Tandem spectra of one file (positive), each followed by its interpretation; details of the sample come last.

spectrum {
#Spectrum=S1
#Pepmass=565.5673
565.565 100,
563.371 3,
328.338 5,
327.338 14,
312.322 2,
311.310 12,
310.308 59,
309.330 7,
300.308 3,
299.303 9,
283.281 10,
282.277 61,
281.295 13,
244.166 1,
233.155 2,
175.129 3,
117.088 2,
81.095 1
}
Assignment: Likely N-[2-(hexadecanoylamino)ethyl]octadecanamide, CCCCCCCCCCCCCCCCCC(=O)NCCNC(=O)CCCCCCCCCCCCCCC or a close isomer (C36H72N2O2, [M+H]+). Class: Fatty Acyls. A better scan would help confirm this. Confidence 0.74. It comes off at 9.0 min.
Peak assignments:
- 281.295 C18H37N2+
- 282.277 C18H36NO+
- 310.308 C20H40NO+
- 327.338 C20H43N2O+
- 565.565 C36H73N2O2+ (precursor)
Possible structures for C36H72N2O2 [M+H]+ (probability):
- 74% N-[2-(hexadecanoylamino)ethyl]octadecanamide, CCCCCCCCCCCCCCCCCC(=O)NCCNC(=O)CCCCCCCCCCCCCCC
- 26% something else

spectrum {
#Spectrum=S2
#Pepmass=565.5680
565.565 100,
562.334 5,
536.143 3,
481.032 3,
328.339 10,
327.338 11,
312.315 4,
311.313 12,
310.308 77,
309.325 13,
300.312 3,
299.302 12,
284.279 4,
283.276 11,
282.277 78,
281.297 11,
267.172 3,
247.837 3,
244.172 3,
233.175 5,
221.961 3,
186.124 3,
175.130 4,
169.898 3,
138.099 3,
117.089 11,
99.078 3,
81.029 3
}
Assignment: Tentatively N-[2-(hexadecanoylamino)ethyl]octadecanamide, CCCCCCCCCCCCCCCCCC(=O)NCCNC(=O)CCCCCCCCCCCCCCC or a related isomer (C36H72N2O2, [M+H]+). A better scan would help confirm this. Confidence 0.69. It comes off at 8.9 min.
Peak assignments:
- 282.277 C18H36NO+
- 309.325 C20H41N2+
- 310.308 C20H40NO+
- 327.338 C20H43N2O+
- 565.565 C36H73N2O2+ (precursor)
Possible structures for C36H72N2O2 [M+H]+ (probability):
- 69% N-[2-(hexadecanoylamino)ethyl]octadecanamide, CCCCCCCCCCCCCCCCCC(=O)NCCNC(=O)CCCCCCCCCCCCCCC
- 31% something else

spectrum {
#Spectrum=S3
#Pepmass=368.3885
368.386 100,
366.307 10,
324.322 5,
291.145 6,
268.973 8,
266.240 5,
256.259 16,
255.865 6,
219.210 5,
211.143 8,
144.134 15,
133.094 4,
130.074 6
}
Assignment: Best ion formula, uncertain: C24H50NO+. It comes off at 8.9 min.

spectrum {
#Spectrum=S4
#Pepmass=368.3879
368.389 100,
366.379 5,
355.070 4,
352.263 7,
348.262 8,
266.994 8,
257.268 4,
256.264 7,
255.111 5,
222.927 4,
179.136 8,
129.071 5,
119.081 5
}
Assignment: Ion formula C24H50NO+; adduct and structure open. A better scan would help confirm this. It comes off at 8.9 min.

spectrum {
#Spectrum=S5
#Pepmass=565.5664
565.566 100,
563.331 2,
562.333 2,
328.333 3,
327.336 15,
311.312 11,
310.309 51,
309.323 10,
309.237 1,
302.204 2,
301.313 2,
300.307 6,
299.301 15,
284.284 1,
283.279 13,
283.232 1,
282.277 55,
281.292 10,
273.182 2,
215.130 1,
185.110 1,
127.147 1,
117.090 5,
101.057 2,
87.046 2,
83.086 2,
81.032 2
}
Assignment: Likely N-[2-(hexadecanoylamino)ethyl]octadecanamide, CCCCCCCCCCCCCCCCCC(=O)NCCNC(=O)CCCCCCCCCCCCCCC or a close isomer (C36H72N2O2, [M+H]+). Class: Fatty Acyls. A better scan would help confirm this. Confidence 0.74. It comes off at 9.0 min.
Peak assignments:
- 282.277 C18H36NO+
- 310.309 C20H40NO+
- 327.336 C20H43N2O+
- 565.566 C36H73N2O2+ (precursor)
Possible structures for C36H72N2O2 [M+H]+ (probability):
- 74% N-[2-(hexadecanoylamino)ethyl]octadecanamide, CCCCCCCCCCCCCCCCCC(=O)NCCNC(=O)CCCCCCCCCCCCCCC
- 26% something else

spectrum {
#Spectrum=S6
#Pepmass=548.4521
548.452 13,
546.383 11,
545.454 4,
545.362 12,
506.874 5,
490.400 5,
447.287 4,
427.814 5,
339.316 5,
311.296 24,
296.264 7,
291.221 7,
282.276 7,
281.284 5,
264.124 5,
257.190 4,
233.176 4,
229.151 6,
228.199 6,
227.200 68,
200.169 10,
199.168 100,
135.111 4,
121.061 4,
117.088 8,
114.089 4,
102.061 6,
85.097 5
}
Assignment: Best ion formula, uncertain: C30H62NO7+. A better scan would help confirm this. Confidence 0.80. It comes off at 8.8 min.
Peak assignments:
- 199.168 C12H23O2+
- 227.200 C14H27O2+
- 257.190 C18H25O+
- 281.284 C19H37O+
- 548.452 C30H62NO7+ (precursor)

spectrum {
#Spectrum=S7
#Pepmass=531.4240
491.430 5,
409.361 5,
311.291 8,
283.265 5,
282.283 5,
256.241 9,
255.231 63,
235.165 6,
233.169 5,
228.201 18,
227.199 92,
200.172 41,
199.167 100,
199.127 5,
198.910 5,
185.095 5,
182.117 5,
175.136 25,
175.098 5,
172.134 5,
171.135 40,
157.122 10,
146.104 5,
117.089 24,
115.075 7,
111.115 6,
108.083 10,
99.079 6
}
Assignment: Ion formula C30H59O7+; adduct and structure open. A better scan would help confirm this. Some main peaks are unassigned, so the spectrum may be mixed. It comes off at 8.8 min.

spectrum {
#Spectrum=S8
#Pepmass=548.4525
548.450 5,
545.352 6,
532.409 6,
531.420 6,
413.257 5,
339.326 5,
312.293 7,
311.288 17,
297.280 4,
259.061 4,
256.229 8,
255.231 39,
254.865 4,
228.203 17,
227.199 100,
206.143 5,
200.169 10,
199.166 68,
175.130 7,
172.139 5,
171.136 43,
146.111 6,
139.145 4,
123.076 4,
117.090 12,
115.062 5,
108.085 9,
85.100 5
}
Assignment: Best ion formula, uncertain: C30H62NO7+. A better scan would help confirm this. Confidence 0.79. It comes off at 8.8 min.
Peak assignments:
- 85.100 C6H13+
- 117.090 C6H13O2+
- 227.199 C14H27O2+
- 255.231 C16H31O2+
- 297.280 C19H37O2+
- 339.326 C22H43O2+
- 548.450 C30H62NO7+ (precursor)

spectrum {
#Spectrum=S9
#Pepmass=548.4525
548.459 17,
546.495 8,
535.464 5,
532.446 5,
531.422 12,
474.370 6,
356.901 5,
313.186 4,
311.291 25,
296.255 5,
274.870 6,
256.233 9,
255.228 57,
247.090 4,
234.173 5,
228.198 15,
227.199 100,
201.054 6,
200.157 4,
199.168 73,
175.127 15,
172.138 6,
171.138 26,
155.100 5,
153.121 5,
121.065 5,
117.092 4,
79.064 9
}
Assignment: Best ion formula, uncertain: C30H62NO7+. A better scan would help confirm this. Confidence 0.79. It comes off at 8.8 min.
Peak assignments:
- 121.065 C8H9O+
- 171.138 C10H19O2+
- 199.168 C12H23O2+
- 227.199 C14H27O2+
- 531.422 C30H59O7+ (loss of NH3)

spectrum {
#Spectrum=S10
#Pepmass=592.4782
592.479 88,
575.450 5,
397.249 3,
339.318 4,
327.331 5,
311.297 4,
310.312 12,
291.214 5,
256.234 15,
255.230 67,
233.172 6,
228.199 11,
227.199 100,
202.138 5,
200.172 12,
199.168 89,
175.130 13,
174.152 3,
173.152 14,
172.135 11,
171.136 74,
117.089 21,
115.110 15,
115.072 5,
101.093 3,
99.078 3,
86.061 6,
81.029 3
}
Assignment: Best ion formula, uncertain: C32H66NO8+. Another ion of the same compound would help confirm this. Confidence 0.87. It comes off at 8.7 min.
Peak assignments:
- 199.168 C12H23O2+
- 227.199 C14H27O2+
- 255.230 C16H31O2+
- 310.312 C20H40NO+
- 575.450 C32H63O8+ (loss of NH3)
- 592.479 C32H66NO8+ (precursor)

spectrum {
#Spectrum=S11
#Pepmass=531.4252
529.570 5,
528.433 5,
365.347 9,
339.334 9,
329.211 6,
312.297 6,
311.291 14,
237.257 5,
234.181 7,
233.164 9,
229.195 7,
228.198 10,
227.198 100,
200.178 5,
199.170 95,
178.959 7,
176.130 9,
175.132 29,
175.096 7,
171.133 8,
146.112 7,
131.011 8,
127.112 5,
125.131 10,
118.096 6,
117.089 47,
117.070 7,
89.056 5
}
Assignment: Ion formula C30H59O7+; adduct and structure open. A better scan would help confirm this. Some main peaks are unassigned, so the spectrum may be mixed. It comes off at 8.8 min.

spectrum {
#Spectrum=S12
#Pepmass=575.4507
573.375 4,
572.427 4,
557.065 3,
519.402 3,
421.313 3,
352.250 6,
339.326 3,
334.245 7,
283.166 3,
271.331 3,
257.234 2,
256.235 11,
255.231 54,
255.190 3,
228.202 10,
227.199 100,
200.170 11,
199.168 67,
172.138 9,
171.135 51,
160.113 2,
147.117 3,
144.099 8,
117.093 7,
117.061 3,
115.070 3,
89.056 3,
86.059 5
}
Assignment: Ion formula C32H63O8+; adduct and structure open. A better scan would help confirm this. Confidence 0.92. It comes off at 8.8 min.
Peak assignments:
- 199.168 C12H23O2+
- 227.199 C14H27O2+
- 255.231 C16H31O2+
Possible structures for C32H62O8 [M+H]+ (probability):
- 10% CCCCCCCCCCCC(=O)OCCOCCOCCOCCOCCOC(=O)CCCCCCCCC
- 90% something else

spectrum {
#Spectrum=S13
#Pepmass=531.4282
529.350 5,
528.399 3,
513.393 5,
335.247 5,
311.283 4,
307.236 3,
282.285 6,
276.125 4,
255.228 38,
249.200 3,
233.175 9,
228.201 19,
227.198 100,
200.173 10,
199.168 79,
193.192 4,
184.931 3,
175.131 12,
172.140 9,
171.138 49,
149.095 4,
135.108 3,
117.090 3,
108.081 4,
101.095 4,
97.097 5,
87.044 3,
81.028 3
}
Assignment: Ion formula C30H59O7+; adduct and structure open. A better scan would help confirm this. Some main peaks are unassigned, so the spectrum may be mixed. It comes off at 8.8 min.

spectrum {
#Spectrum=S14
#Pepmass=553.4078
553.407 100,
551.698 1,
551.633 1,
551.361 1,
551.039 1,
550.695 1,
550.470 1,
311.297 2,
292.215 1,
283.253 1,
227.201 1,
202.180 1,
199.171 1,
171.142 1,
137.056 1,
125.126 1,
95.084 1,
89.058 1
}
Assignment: Ion formula C30H58NaO7+; adduct and structure open. Another ion of the same compound would help confirm this. It comes off at 8.8 min.

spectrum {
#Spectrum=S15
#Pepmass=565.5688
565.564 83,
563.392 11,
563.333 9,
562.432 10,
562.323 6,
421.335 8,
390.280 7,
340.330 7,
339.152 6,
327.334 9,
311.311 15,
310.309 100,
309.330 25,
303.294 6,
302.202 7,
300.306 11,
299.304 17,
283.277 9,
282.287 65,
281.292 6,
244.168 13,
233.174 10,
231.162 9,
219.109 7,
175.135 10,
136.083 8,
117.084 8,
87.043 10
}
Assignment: Best ion formula, uncertain: C36H73N2O2+. A better scan would help confirm this. It comes off at 8.9 min.

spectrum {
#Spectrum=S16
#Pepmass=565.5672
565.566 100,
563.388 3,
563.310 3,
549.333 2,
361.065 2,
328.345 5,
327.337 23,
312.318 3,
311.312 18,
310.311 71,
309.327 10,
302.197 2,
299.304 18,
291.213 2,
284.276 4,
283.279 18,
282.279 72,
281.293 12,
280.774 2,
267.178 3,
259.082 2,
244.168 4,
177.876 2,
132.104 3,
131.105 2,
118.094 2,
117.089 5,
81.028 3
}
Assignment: Likely N-[2-(hexadecanoylamino)ethyl]octadecanamide, CCCCCCCCCCCCCCCCCC(=O)NCCNC(=O)CCCCCCCCCCCCCCC or a close isomer (C36H72N2O2, [M+H]+). Confidence 0.72. It comes off at 9.0 min.
Peak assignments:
- 281.293 C18H37N2+
- 282.279 C18H36NO+
- 299.304 C18H39N2O+
- 309.327 C20H41N2+
- 310.311 C20H40NO+
- 327.337 C20H43N2O+
- 565.566 C36H73N2O2+ (precursor)
Possible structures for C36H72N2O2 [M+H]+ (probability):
- 72% N-[2-(hexadecanoylamino)ethyl]octadecanamide, CCCCCCCCCCCCCCCCCC(=O)NCCNC(=O)CCCCCCCCCCCCCCC
- 28% something else

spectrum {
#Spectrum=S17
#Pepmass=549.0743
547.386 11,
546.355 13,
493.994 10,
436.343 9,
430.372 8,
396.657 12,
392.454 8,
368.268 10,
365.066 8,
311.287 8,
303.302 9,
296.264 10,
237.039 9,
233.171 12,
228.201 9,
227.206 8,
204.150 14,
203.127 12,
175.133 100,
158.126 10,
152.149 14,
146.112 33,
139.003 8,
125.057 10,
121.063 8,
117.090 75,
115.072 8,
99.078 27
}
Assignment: No formula scored well. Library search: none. It comes off at 8.9 min.

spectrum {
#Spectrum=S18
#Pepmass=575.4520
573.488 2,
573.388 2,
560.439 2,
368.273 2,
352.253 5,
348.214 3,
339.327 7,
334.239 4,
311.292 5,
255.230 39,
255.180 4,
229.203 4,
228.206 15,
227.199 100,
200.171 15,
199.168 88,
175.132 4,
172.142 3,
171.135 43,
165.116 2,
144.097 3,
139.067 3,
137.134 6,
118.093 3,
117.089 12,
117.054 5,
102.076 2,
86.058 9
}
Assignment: Ion formula C32H63O8+; adduct and structure open. A better scan would help confirm this. Confidence 0.92. It comes off at 8.7 min.
Peak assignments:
- 117.054 C5H9O3+
- 199.168 C12H23O2+
- 227.199 C14H27O2+
- 255.230 C16H31O2+
- 311.292 C20H39O2+
- 339.327 C22H43O2+
Possible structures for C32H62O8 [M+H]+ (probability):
- 10% CCCCCCCCCCCC(=O)OCCOCCOCCOCCOCCOC(=O)CCCCCCCCC
- 90% something else

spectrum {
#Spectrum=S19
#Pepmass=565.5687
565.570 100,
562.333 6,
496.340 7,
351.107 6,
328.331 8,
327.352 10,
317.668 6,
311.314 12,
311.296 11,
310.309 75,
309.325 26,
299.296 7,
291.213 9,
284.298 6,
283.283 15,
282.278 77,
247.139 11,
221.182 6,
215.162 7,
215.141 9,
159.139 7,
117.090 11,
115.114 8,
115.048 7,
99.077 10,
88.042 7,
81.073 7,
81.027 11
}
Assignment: Tentative formulas, best first: C36H73N2O2+, score 0.19. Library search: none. It comes off at 8.9 min.

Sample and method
Species: Homo sapiens
Acquired on: maXis
Study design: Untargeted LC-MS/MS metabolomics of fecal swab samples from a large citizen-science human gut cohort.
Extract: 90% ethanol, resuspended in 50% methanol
Material: feces
Clinical group: unhealthy (not otherwise specified)
Dataset: AmericanGut3K dataset
Accession: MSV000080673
